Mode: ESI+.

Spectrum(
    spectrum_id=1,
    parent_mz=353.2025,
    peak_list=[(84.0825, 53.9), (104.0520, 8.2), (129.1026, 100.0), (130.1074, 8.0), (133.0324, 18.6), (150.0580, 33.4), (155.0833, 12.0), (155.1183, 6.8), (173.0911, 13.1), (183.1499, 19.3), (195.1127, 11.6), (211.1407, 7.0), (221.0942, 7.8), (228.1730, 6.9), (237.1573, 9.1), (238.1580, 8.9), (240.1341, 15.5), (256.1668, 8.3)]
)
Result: Fragments with one fitting formula: 155.1183 C8H15N2O+, 129.1026 C6H13N2O+. Retention time: 0.4 min.

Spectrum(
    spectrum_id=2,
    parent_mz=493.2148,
    peak_list=[(84.0457, 9.8), (96.0466, 7.4), (98.0602, 6.2, "C5H8NO+"), (102.0546, 29.8, "C4H8NO2+"), (109.0281, 5.8, "C6H5O2+"), (116.0722, 14.5), (126.0553, 43.7, "C6H8NO2+"), (129.0664, 17.5, "C5H9N2O2+"), (138.0548, 100.0, "C7H8NO2+"), (139.0595, 15.1), (144.0665, 61.2, "C6H10NO3+"), (147.0761, 12.2, "C5H11N2O3+"), (168.0644, 24.6), (186.0775, 36.7), (273.1106, 11.6, "C16H17O4+"), (301.1391, 31.5, "C13H21N2O6+"), (302.1427, 8.0), (329.1349, 20.1, "C14H21N2O7+")]
)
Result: [M+H]+ of C19H32N4O11; a weak lead is (NAM)-Aq, CC(=O)NC1C(O)OC(CO)C(O)C1OC(C)C(=O)NC(C)C(=O)NC(CCC(=O)O)C(N)=O or something close to it. Class: Saccharolipids. Confidence 0.53. Retention time: 0.4 min.
Candidates for C19H32N4O11 [M+H]+, with the chance of each: (NAM)-Aq, CC(=O)NC1C(O)OC(CO)C(O)C1OC(C)C(=O)NC(C)C(=O)NC(CCC(=O)O)C(N)=O: 0.30; N-Acetylmuramyl-L-alanyl-L-isoglutamine, CC(=O)N(C(C)C(=O)NC(CCC(=O)O)C(N)=O)C1OC(CO)C(O)C(OC(C)C(=O)O)C1N: 0.16; CC(=O)NC(C=O)C(OC(C)C(=O)NC(C)C(=O)NC(CCC(=O)O)C(N)=O)C(O)C(O)CO: 0.06; CNC(=O)C(OC(C(C=O)NC(C)=O)C(O)C(O)CO)C(C)C(=O)NC(CCC(=O)O)C(N)=O: 0.03; none of these: 0.45

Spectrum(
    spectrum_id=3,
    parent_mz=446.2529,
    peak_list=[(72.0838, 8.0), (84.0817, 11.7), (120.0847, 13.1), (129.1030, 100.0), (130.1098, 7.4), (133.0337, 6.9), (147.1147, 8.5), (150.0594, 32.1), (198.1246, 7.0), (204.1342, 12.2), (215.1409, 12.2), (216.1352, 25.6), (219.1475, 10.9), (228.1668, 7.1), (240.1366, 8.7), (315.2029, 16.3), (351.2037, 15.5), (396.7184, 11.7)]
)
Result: Fragments with one fitting formula: 129.1030 C6H13N2O+, 84.0817 C5H10N+. Retention time: 0.7 min.

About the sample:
Source given for the study: food metagenome
Instrument: maXis
Sample metadata: method: C18 reverse phase UHPLC, ESI positive, Bruker maXis impact HD; extract: ethanol-water (19:1); material: Cheese_cow_semi_hard_or_soft; setting: solid material, frozen
Dataset: GFOP - Food - Beverage - Data set 1
